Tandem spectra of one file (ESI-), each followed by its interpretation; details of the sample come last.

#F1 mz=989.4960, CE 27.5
strong (>30%): 71.014 [C3H3O2-] 101.024 [C4H5O3-] 399.239 [C21H35O7-] 417.250 [C21H37O8-] 459.260 [C23H39O9-]
medium (5-30%): 85.029 [C4H5O2-] 89.024 [C3H5O3-] 113.024 [C5H5O3-] 161.045 [C6H9O5-] 191.056 [C7H11O6-]
-> Best ion formula, uncertain: C48H77O21-.

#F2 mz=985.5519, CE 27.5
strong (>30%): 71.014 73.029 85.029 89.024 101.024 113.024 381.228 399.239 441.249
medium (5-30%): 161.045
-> Fragments with one fitting formula: 161.045 C6H9O5-, 113.024 C5H5O3-, 101.024 C4H5O3-, 89.024 C3H5O3-, 85.029 C4H5O2-, 73.029 C3H5O2-, 71.014 C3H3O2-.

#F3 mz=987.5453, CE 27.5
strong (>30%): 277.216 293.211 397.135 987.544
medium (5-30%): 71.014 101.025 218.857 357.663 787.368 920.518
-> Fragments with one fitting formula: 101.025 C4H5O3-, 71.014 C3H3O2-.

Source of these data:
Source given for the study: Nerium oleander
Instrument: Q Exactive
Project: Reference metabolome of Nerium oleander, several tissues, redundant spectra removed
